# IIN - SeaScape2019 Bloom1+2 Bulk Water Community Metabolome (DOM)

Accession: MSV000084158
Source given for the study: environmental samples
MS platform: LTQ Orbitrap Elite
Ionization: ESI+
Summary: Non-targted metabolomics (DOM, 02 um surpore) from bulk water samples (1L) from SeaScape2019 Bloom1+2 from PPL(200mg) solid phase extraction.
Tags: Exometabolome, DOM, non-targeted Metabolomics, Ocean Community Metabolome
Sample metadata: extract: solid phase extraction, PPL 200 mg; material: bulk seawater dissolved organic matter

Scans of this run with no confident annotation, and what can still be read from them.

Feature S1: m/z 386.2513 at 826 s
strong (>30%): 149.023 [C8H5O3+] 177.127 [C12H17O+] 207.101 [C12H15O3+]
medium (5-30%): 121.065 [C8H9O+] 150.026 163.076 [C10H11O2+] 263.163 342.068 368.225
weak (<5%): 87.044 [C4H7O2+]
-> [M+NH4]+ of C20H32O6; best candidate, uncertain: Cc1cc(CCC(=O)OCCOCCOCCO)cc(C(C)(C)C)c1O. Class: Benzene and substituted derivatives. Confidence 0.59.
Chance of each structure for C20H32O6 [M+NH4]+: 0.59 Cc1cc(CCC(=O)OCCOCCOCCO)cc(C(C)(C)C)c1O | 0.41 not listed

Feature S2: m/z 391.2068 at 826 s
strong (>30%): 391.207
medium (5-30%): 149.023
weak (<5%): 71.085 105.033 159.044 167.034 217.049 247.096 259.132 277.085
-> Tentative formulas, best first: C20H32NaO6+ (score 0.08, explains 61%).

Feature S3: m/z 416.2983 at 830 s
strong (>30%): 89.059 109.064 [C7H9O+] 133.085 219.137 [C14H19O2+] 311.184 325.200 381.262 [C22H37O5+ (loss of H2O + NH3)]
medium (5-30%): 165.091 [C10H13O2+] 175.111 [C12H15O+] 271.154 [C14H23O5+]
-> C22H42NO6+; most likely C22H38O6 as [M+NH4]+. No structure assigned. Confidence 0.95.

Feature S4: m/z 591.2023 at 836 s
strong (>30%): 475.120 [C21H24NaO11+] 591.202 [C27H36NaO13+ (precursor)]
medium (5-30%): 227.052 [C8H12NaO6+] 293.101 [C15H17O6+] 337.127 [C17H21O7+] 377.120 [C17H22NaO8+] 385.089 461.141 [C21H26NaO10+] 519.183 [C24H32NaO11+ (loss of C3H4O2)] 519.312
-> C27H36NaO13+; most likely C27H36O13 as [M+Na]+. No structure assigned. A better scan would help confirm this. Confidence 0.87.

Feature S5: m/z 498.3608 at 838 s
strong (>30%): 89.059 [C4H9O2+] 133.085 [C6H13O3+] 177.111 [C8H17O4+] 225.184 [C14H25O2+] 283.174 [C12H27O7+]
medium (5-30%): 107.070 [C4H11O3+] 163.148 [C12H19+] 181.158 [C12H21O+] 195.122 [C8H19O5+] 239.148 [C10H23O6+]
-> C24H52NO9+; most likely C24H48O9 as [M+NH4]+. No structure assigned. Confidence 0.85.

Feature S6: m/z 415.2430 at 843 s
strong (>30%): 73.064 [C4H9O+] 83.085 [C6H11+] 98.984 [H4O4P+] 101.096 [C6H13O+] 124.999 [C2H6O4P+] 143.010 [C2H8O5P+] 199.072 [C6H16O5P+] 225.088 [C8H18O5P+] 243.098 [C8H20O6P+]
medium (5-30%): 57.070 [C4H9+]
-> C18H40O8P+; most likely C18H39O8P as [M+H]+. No structure assigned. Class: Organic phosphoric acids and derivatives. Confidence 0.97.
Chance of each structure for C18H39O8P [M+H]+: 0.20 bis(2-butoxyethyl) 2-(3-hydroxybutoxy)ethyl phosphate, CCCCOCCOP(=O)(OCCOCCCC)OCCOCCC(C)O | 0.11 bis(2-butoxyethyl) 2-(4-hydroxybutoxy)ethyl phosphate, CCCCOCCOP(=O)(OCCOCCCC)OCCOCCCCO | 0.03 bis(2-butoxyethyl) 2-(2-hydroxybutoxy)ethyl phosphate, CCCCOCCOP(=O)(OCCOCCCC)OCCOCC(O)CC (in silico) | 0.03 bis(2-butoxyethyl) 2-(1-hydroxybutoxy)ethyl phosphate, CCCCOCCOP(=O)(OCCOCCCC)OCCOC(O)CCC | 0.63 not listed

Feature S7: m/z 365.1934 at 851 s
strong (>30%): 157.101 [C12H13+] 185.080 [C9H13O4+] 203.106 [C13H15O2+]
medium (5-30%): 59.049 [C3H7O+] 97.101 [C7H13+] 117.054 [C5H9O3+] 133.064 [C9H9O+] 185.095 [C13H13O+] 213.090 289.142 [C17H21O4+ (loss of C3H8O2)]
-> C20H29O6+; most likely C20H28O6 as [M+H]+. No structure assigned. Confidence 0.78.

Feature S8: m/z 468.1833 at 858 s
strong (>30%): 73.064 [C4H9O+] 145.085 [C7H13O3+]
medium (5-30%): 89.059 [C4H9O2+] 115.075 [C6H11O2+] 149.023 [C8H5O3+] 193.049 [C10H9O4+] 295.116 [C15H19O6+] 346.243 392.141 393.115
-> Ion formula probably C22H30NO10+. Another ion of the same compound would help confirm this. Confidence 0.65.

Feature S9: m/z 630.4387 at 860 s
strong (>30%): 89.059 [C4H9O2+] 133.085 [C6H13O3+] 177.111 [C8H17O4+]
medium (5-30%): 87.044 [C4H7O2+] 103.038 [C4H7O3+] 107.070 [C4H11O3+] 131.070 [C6H11O3+] 163.147 [C12H19+] 225.184 [C14H25O2+] 415.250
-> [M+NH4]+ of C30H60O12; a weak lead is CCCCCCCCCC(=O)OCCOCCOCCOCCOCCOCCOCCOCCOCCOCCO or something close to it. Confidence 0.50.

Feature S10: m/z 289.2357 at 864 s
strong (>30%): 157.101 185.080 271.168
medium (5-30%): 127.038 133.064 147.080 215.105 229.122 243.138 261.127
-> Ion formula probably C16H33O4+. Another ion of the same compound would help confirm this.

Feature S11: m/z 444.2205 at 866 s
strong (>30%): 73.064 [C4H9O+] 145.086 [C7H13O3+] 149.023 [C8H5O3+] 207.065 [C11H11O4+] 351.143 [C18H23O7+ (loss of C3H11NO2)]
medium (5-30%): 89.059 [C4H9O2+] 221.079 [C12H13O4+] 271.153 [C14H23O5+] 323.145 342.067
-> C21H34NO9+; most likely C21H30O9 as [M+NH4]+. No structure assigned. Class: Benzene and substituted derivatives. Confidence 0.90.

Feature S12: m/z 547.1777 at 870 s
strong (>30%): 149.023 [C8H5O3+] 207.065 [C11H11O4+] 323.148 [C17H23O6+]
medium (5-30%): 189.054 [C11H9O3+] 247.095 [C14H15O4+] 355.080 [C19H15O7+] 373.090 [C19H17O8+] 413.121 [C22H21O8+] 461.140 471.165 [C25H27O9+ (loss of C2H4O3)]
-> Ion formula probably C27H31O12+. Confidence 0.68.

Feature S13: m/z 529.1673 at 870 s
strong (>30%): 149.023 [C8H5O3+] 193.049 [C10H9O4+]
medium (5-30%): 217.085 [C13H13O3+] 261.111 [C15H17O4+] 341.064 [C18H13O7+] 359.075 [C18H15O8+] 427.137 [C23H23O8+] 529.168 [C27H29O11+ (precursor)]
weak (<5%): 69.069 103.038
-> Ion formula probably C27H29O11+. Confidence 0.65.

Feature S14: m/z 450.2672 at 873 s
strong (>30%): 149.023 [C8H5O3+] 150.026 157.049 [C7H9O4+] 158.052 207.064 [C11H11O4+] 208.068 215.127 [C11H19O4+] 217.085 [C13H13O3+] 218.089 273.168 [C14H25O5+]
-> C21H40NO9+; most likely C21H36O9 as [M+NH4]+. No structure assigned. A better scan would help confirm this. Confidence 0.93.

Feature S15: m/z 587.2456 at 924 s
strong (>30%): 149.023 [C8H5O3+] 189.054 [C11H9O3+] 193.049 [C10H9O4+] 207.065 [C11H11O4+] 217.085 [C13H13O3+] 255.086 [C12H15O6+] 275.127 [C16H19O4+] 295.117 [C15H19O6+]
medium (5-30%): 341.064 [C18H13O7+] 385.091 [C20H17O8+]
-> Ion formula probably C31H39O11+. Confidence 0.81.
